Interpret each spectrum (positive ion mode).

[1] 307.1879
307.1891 (100, precursor), 275.1644 (6), 239.1616 (18, C12H24NaO3+ loss of C4H4O), 217.2010 (21), 111.0809 (18, C7H11O+), 98.0604 (17), 95.0863 (9, C7H11+), 93.0705 (6, C7H9+), 90.9770 (18), 81.0702 (16, C6H9+), 79.0550 (6, C6H7+), 69.0705 (14, C5H9+), 67.0552 (9, C5H7+), 55.0549 (13, C4H7+)
Interpretation: Ion formula probably C16H28NaO4+. A better scan would help confirm this. The spectrum may be mixed. Retention 6.9 min. Energy setting: 40.

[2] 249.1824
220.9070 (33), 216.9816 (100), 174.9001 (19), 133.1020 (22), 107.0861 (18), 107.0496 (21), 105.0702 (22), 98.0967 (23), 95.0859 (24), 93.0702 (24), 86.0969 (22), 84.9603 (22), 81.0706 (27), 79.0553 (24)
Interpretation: By mass alone: 98.0967 C6H12N+, 95.0859 C7H11+, 86.0969 C5H12N+, 81.0706 C6H9+. Often a marker: 86.0969 (leucine or isoleucine immonium); isomers are possible. No formula scored well. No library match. The spectrum may be mixed. Retention 6.9 min. Energy setting: 40.

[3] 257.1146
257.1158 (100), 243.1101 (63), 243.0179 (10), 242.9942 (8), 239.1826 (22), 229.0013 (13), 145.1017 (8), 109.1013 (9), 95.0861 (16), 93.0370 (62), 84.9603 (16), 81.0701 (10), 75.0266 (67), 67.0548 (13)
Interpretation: Ion formula probably C14H18NaO3+. This ion alone may not settle the call. The spectrum may be mixed. Retention 6.9 min. Energy setting: 40.

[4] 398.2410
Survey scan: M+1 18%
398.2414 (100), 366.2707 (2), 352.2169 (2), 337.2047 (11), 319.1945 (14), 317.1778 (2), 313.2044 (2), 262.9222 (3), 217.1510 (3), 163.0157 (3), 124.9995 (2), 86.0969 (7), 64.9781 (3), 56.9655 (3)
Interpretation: By mass alone: 86.0969 C5H12N+. No formula scored well. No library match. Retention 6.9 min. Energy setting: 40.

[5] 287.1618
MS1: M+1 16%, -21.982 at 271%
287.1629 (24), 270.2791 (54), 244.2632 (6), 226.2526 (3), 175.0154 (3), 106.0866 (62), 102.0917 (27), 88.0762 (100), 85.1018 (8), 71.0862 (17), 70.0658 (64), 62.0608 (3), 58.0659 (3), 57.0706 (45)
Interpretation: By mass alone: 106.0866 C4H12NO2+, 102.0917 C5H12NO+, 88.0762 C4H10NO+, 85.1018 C6H13+, 71.0862 C5H11+, 70.0658 C4H8N+, 57.0706 C4H9+. Often a marker: 70.0658 (proline immonium); isomers are possible. No formula scored well. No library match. Retention 6.9 min. Energy setting: 40.

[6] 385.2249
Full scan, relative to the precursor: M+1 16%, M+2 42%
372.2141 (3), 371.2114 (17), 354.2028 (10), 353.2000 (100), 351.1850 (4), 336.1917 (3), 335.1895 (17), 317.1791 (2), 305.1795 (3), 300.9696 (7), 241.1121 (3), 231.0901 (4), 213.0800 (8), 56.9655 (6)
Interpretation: Neutral losses: CH4O to 353.2000. Formula candidates: C20H34ClN2O3+ 0.10. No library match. Retention 6.9 min. Energy setting: 40.

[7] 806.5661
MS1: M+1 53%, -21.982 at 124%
806.5671 (62, precursor), 747.4925 (53, C41H73NaO8P+ loss of C3H9N), 623.4991 (53), 300.9875 (11), 300.9466 (15), 213.8185 (100), 146.9816 (95, C2H5NaO4P+), 95.0856 (17, C7H11+), 93.0702 (9, C7H9+), 86.0969 (59, C5H12N+), 81.0703 (18, C6H9+), 71.0737 (10), 69.0704 (16, C5H9+), 67.0548 (21, C5H7+)
Interpretation: Ion formula probably C44H82NNaO8P+. Retention 6.9 min. Energy setting: 40.

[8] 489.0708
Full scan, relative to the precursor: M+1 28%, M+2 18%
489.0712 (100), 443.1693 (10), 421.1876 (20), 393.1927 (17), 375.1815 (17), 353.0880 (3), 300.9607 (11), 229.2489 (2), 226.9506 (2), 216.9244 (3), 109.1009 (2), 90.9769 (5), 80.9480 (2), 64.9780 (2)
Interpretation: Likely inorganic or metal-containing ion. A better scan would help confirm this. Retention 6.9 min. Energy setting: 40.

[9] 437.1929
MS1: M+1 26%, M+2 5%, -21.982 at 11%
437.1931 (100, precursor), 303.1212 (2, C15H20NaO5+), 300.9740 (1)
Interpretation: Composition C24H30NaO6+; not identified further. A better scan would help confirm this. Retention 6.9 min. Energy setting: 40.
Ranked candidates for C24H30O6 [M+Na]+: Eplerenone, COC(=O)C1CC2=CC(=O)CCC2(C)C23OC2CC2(C)C(CCC24CCC(=O)O4)C13 24%; CCc1ccc(C2OC3COC(c4ccc(CC)cc4)OC3C(C(O)CO)O2)cc1 3%; Dimethyldibenzylidene sorbitol, Cc1ccc(C2OC3COC(c4ccc(C)c(C)c4)OC3C(C(O)CO)O2)cc1C 3%; none of these 70%

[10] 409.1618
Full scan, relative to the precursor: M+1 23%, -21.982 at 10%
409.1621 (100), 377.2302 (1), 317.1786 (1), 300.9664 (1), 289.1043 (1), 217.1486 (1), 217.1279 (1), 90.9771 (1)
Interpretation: Ion formula probably C22H26NaO6+. A better scan would help confirm this. Retention 6.9 min. Energy setting: 40.

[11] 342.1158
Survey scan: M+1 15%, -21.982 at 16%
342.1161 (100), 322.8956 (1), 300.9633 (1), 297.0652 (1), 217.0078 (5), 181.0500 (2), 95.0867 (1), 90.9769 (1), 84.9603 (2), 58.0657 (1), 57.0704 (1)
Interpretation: By mass alone: 58.0657 C3H8N+, 57.0704 C4H9+. No formula scored well. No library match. Retention 6.9 min. Energy setting: 40.

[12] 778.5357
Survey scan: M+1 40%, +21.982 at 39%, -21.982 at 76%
778.5337 (18, precursor), 719.4588 (13), 595.4675 (11), 473.1965 (20), 455.1886 (9), 300.9769 (9), 215.2213 (38), 210.9681 (11), 184.0736 (100, C5H15NO4P+), 154.9415 (17), 146.9816 (23), 136.9312 (19), 125.0001 (19, C2H6O4P+), 86.0970 (40, C5H12N+)
Interpretation: C44H77NO8P+; most likely C44H76NO8P as [M+H]+. No structure assigned. Retention 6.9 min. Energy setting: 40.

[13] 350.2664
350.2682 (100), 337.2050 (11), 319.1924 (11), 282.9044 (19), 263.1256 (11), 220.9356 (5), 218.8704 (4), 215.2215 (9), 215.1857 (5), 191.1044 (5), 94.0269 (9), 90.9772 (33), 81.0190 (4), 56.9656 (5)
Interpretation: Ion formula probably C19H37NNaO3+. This ion alone may not settle the call. The spectrum may be mixed. Retention 6.9 min. Energy setting: 40.

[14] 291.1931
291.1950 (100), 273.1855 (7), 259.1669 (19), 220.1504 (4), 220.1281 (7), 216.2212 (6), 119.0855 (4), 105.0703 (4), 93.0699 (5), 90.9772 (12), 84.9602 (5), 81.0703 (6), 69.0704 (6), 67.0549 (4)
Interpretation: Neutral losses: CH4O to 259.1669. By mass alone: 93.0699 C7H9+, 81.0703 C6H9+, 69.0704 C5H9+, 67.0549 C5H7+. No formula scored well. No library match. The spectrum may be mixed. Retention 6.9 min. Energy setting: 40.

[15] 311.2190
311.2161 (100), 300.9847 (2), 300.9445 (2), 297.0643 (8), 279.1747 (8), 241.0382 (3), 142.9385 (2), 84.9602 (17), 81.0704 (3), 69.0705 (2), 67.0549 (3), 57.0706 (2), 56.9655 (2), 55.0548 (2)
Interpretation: By mass alone: 81.0704 C6H9+, 69.0705 C5H9+, 67.0549 C5H7+, 57.0706 C4H9+, 55.0548 C4H7+. No formula scored well. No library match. The spectrum may be mixed. Retention 6.9 min. Energy setting: 40.

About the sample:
Species: Triticum aestivum
Acquired on: Thermo Q Exactive HF-X Orbitrap
Extract: 80% methanol
Strain: Zhengmai 7698
Method: positive polarity, C18
Material: grain
Sample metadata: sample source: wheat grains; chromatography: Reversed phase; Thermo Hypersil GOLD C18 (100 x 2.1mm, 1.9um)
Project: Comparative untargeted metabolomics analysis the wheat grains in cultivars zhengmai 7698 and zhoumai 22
